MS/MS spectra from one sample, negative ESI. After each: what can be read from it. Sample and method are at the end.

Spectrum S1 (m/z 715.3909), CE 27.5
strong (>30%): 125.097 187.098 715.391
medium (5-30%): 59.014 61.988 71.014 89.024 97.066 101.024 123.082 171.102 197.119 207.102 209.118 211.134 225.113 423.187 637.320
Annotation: Small ions: 125.097 C8H13O-, 123.082 C8H11O-, 101.024 C4H5O3-, 97.066 C6H9O-, 89.024 C3H5O3-, 71.014 C3H3O2-, 59.014 C2H3O2-. No formula scored well. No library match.

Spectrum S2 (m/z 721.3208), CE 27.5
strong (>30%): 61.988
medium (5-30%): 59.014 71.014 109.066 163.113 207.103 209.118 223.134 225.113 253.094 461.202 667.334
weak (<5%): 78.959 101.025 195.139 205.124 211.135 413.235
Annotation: Small ions: 163.113 C11H15O-, 109.066 C7H9O-, 71.014 C3H3O2-, 59.014 C2H3O2-. No formula scored well. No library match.

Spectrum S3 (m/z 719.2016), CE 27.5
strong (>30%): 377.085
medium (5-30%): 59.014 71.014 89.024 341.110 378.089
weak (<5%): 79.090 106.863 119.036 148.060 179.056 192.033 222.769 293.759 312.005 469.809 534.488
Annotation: Small ions: 89.024 C3H5O3-, 71.014 C3H3O2-, 59.014 C2H3O2-. No formula scored well. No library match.

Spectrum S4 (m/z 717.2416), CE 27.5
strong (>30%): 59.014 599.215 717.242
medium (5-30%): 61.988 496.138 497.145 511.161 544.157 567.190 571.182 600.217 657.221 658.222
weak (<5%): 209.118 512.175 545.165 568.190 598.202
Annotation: Neutral losses: C2H4O2 to 657.221. Small ions: 59.014 C2H3O2-. No formula scored well. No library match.

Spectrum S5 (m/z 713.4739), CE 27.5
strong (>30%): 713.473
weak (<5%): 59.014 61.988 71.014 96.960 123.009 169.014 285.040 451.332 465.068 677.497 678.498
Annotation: Neutral losses: HCl to 677.497. Small ions: 71.014 C3H3O2-, 59.014 C2H3O2-. No formula scored well. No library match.

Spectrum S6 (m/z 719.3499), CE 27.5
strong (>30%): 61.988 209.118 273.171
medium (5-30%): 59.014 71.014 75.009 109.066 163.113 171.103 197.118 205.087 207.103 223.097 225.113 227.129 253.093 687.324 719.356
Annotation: Small ions: 171.103 C9H15O3-, 163.113 C11H15O-, 109.066 C7H9O-, 75.009 C2H3O3-, 71.014 C3H3O2-, 59.014 C2H3O2-. No formula scored well. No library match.

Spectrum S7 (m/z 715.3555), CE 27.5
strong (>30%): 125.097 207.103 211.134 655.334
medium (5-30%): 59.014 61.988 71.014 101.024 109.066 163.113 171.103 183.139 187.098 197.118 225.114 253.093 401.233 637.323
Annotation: Neutral losses: C2H4O2 to 655.334. Tentative formulas, best first: C35H55O15- (96% of fragment height). Assuming C35H55O15-: peaks explained: 655.334 C33H51O13-, 637.323 C33H49O12-, 401.233 C24H33O5-, 253.093 C9H17O8-, 225.114 C12H17O4-, 211.134 C12H19O3-, 207.103 C12H15O3-, 197.118 C11H17O3-, 187.098 C9H15O4-, 183.139 C11H19O2-, 171.103 C9H15O3-, 163.113 C11H15O-, 125.097 C8H13O-, 109.066 C7H9O-, 101.024 C4H5O3-, 71.014 C3H3O2-, 59.014 C2H3O2-. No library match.

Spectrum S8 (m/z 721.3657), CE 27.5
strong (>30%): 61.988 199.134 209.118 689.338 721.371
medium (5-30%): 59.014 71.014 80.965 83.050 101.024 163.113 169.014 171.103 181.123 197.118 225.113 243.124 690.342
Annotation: Small ions: 171.103 C9H15O3-, 163.113 C11H15O-, 101.024 C4H5O3-, 83.050 C5H7O-, 71.014 C3H3O2-, 59.014 C2H3O2-. No formula scored well. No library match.

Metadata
Species named by the depositors: Toxicodendron succedaneum
Mass spectrometer: Q Exactive
Project: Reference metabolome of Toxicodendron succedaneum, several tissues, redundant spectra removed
